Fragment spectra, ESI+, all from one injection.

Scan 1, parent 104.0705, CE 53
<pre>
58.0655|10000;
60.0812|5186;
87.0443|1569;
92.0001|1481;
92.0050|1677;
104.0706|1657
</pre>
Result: The ion is C4H10NO2+. Estimated probability 1.00. The spectrum may be mixed. Elutes at 21.7 min.
Possible structures (probability): gamma-Butyrolactone, O=C1CCCO1 as [M+NH4]+, p=0.30; N-Ethylglycine, CCNCC(=O)O as [M+H]+, p=0.05; 3-amino-1-hydroxybutan-2-one, CC(N)C(=O)CO as [M+H]+, p=0.04; not listed, p=0.61
Assigned peaks: 58.0655 C3H8N+ loss of CH2O2; 60.0812 C3H10N+ loss of CO2; 87.0443 C4H7O2+ loss of NH3; 104.0706 C4H10NO2+ precursor

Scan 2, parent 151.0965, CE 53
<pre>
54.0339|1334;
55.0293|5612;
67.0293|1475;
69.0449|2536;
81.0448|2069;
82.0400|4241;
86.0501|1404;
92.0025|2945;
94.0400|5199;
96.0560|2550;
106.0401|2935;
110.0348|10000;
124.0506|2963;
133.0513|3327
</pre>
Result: The ion is C6H15O4+. The spectrum may be mixed. Elutes at 21.5 min.

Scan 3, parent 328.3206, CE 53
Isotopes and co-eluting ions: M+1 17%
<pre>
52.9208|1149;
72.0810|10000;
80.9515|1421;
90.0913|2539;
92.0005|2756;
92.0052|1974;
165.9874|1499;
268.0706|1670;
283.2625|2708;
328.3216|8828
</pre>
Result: Likely formula C20H41NO2 ([M+H]+, ion C20H42NO2+). This scan alone may not settle the call. Estimated probability 0.91. Elutes at 20.6 min.
Possible structures for C20H41NO2 [M+H]+ (probability): 2-(dimethylamino)ethyl hexadecanoate, CCCCCCCCCCCCCCCC(=O)OCCN(C)C, p=0.15; 1-(dimethylamino)ethyl hexadecanoate, CCCCCCCCCCCCCCCC(=O)OC(C)N(C)C, p=0.08; not listed, p=0.77
Assigned peaks: 72.0810 C4H10N+; 90.0913 C4H12NO+; 283.2625 C18H35O2+ loss of C2H7N; 328.3216 C20H42NO2+ precursor

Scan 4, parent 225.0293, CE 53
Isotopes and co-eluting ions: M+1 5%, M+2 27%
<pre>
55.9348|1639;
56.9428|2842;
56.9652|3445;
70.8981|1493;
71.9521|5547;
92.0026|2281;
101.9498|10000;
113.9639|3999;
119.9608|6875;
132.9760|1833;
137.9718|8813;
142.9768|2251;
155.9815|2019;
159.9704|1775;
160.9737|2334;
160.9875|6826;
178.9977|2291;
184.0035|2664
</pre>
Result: Reads as inorganic or metal-containing ion. Estimated probability 0.80. Elutes at 21.1 min.

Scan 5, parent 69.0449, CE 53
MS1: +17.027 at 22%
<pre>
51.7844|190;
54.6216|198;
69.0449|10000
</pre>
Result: Tentative composition C3H5N2+. Possibly formed in the source. Elutes at 23.4 min.

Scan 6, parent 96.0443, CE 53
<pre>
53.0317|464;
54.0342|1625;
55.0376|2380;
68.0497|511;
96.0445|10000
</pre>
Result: The ion is C5H6NO+. Possibly formed in the source. The spectrum may be mixed. Elutes at 23.4 min.

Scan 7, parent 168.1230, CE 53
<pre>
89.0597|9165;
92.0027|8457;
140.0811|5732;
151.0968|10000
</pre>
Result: Tentatively Triethylene glycol, OCCOCCOCCO or a related isomer (C6H14O4, [M+NH4]+). Estimated probability 0.52. The spectrum may be mixed. Elutes at 21.0 min.
Possible structures for C6H14O4 [M+NH4]+ (probability): Triethylene glycol, OCCOCCOCCO, p=0.43; not listed, p=0.57
Assigned peaks: 89.0597 C4H9O2+ loss of C2H9NO2; 151.0968 C6H15O4+ loss of NH3

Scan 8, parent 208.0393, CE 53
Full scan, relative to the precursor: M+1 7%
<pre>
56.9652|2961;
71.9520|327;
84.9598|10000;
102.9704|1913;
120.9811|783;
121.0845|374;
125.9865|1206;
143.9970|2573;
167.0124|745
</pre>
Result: Reads as inorganic or metal-containing ion. Estimated probability 0.80. Elutes at 21.1 min.

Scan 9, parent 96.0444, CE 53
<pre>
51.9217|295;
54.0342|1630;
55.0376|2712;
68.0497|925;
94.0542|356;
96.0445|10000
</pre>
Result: The ion is C5H6NO+. The spectrum may be mixed. Elutes at 22.3 min.

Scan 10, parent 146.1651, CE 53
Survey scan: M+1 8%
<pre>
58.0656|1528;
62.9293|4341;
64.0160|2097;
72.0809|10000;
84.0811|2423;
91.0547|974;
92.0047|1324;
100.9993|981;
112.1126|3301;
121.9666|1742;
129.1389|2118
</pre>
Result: [M+H]+ of C7H19N3, probably spermidine, NCCCCNCCCN. Some main peaks are unassigned, so the spectrum may be mixed. Elutes at 22.0 min.

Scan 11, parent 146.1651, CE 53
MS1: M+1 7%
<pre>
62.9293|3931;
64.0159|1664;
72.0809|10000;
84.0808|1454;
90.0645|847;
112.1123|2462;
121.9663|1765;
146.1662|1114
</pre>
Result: Tentative composition C7H20N3+. The call may need more than this one scan. Some main peaks are unassigned, so the spectrum may be mixed. Elutes at 22.7 min.

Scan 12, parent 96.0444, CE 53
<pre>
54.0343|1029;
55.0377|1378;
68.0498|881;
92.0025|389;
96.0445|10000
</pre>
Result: The ion is C5H6NO+. Possibly formed in the source. Estimated probability 0.95. The spectrum may be mixed. Elutes at 21.5 min.
Assigned peaks: 54.0343 C3H4N+ loss of C2H2O; 68.0498 C4H6N+ loss of CO; 96.0445 C5H6NO+ precursor

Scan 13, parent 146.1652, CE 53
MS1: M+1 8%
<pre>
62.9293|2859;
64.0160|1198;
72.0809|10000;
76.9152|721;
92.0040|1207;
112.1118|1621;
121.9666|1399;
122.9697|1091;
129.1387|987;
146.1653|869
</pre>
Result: [M+H]+ of C7H19N3, probably spermidine, NCCCCNCCCN. This scan alone may not settle the call. Estimated probability 0.88. Elutes at 21.6 min.
Possible structures for C7H19N3 [M+H]+ (probability): spermidine, NCCCCNCCCN, p=0.88; not listed, p=0.12
Assigned peaks: 72.0809 C4H10N+ (piece *CCCCN); 129.1387 C7H17N2+ loss of NH3; 146.1653 C7H20N3+ precursor

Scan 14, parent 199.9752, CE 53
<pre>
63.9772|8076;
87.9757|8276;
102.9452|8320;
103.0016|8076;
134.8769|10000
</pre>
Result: Reads as inorganic or metal-containing ion. Estimated probability 0.65. Elutes at 21.7 min.

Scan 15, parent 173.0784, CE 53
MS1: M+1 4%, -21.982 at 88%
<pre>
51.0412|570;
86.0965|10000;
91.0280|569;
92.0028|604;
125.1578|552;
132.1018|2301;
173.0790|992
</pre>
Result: No formula scored well. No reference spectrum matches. Elutes at 21.1 min.

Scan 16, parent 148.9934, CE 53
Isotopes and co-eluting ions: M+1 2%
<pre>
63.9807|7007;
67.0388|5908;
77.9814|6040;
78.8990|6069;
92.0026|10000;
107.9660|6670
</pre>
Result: Reads as inorganic or metal-containing ion. Estimated probability 0.65. Elutes at 22.0 min.

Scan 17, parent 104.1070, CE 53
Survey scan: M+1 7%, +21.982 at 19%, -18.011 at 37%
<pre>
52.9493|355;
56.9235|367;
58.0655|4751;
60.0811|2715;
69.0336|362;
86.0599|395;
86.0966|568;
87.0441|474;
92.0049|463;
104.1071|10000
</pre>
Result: Tentatively Choline, C[N+](C)(C)CCO or a related isomer (C5H14NO, [M]+). Estimated probability 0.58. Elutes at 23.2 min.
Possible structures for C5H14NO [M]+ (probability): Choline, C[N+](C)(C)CCO, p=0.44; not listed, p=0.56
Assigned peaks: 58.0655 C3H8N+ loss of C2H6O; 60.0811 C3H10N+ loss of C2H4O; 86.0966 C5H12N+ loss of H2O; 104.1071 C5H14NO+ precursor

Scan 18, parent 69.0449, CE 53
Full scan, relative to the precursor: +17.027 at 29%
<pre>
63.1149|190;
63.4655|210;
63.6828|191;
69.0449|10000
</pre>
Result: Tentative composition C3H5N2+. Possibly formed in the source. Elutes at 21.0 min.

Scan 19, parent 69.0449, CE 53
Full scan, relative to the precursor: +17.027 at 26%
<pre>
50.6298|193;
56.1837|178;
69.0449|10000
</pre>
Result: The ion is C3H5N2+. Possibly formed in the source. Elutes at 21.8 min.

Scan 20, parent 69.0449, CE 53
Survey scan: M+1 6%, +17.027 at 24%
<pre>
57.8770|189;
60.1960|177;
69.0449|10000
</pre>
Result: The ion is C3H5N2+. Possibly formed in the source. Elutes at 21.4 min.

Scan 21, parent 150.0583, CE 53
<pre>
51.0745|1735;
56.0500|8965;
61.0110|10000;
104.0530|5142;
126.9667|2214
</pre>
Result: Precursor loses CH2O2 to 104.0530. Fragments with one fitting formula: 56.0500 C3H6N+. No formula scored well. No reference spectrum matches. Elutes at 21.5 min.

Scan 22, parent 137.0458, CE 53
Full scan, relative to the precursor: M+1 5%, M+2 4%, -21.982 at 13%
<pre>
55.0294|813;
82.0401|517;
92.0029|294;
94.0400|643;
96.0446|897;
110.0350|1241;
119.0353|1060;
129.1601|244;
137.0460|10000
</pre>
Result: [M+H]+ of C5H4N4O, probably Hypoxanthine, Oc1ncnc2nc[nH]c12. Estimated probability 0.79. Elutes at 21.6 min.
Possible structures for C5H4N4O [M+H]+ (probability): Hypoxanthine, Oc1ncnc2nc[nH]c12, p=0.79; Allopurinol, Oc1ncnc2n[nH]cc12, p=0.05; not listed, p=0.16
Assigned peaks: 55.0294 C2H3N2+ loss of C3H2N2O; 82.0401 C3H4N3+ loss of C2HNO; 94.0400 C4H4N3+ loss of HNCO; 110.0350 C4H4N3O+ loss of HCN; 119.0353 C5H3N4+ loss of H2O; 137.0460 C5H5N4O+ precursor

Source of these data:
Instrument: Thermo Q Exactive Orbitrap
Run type: pooled QC
Sample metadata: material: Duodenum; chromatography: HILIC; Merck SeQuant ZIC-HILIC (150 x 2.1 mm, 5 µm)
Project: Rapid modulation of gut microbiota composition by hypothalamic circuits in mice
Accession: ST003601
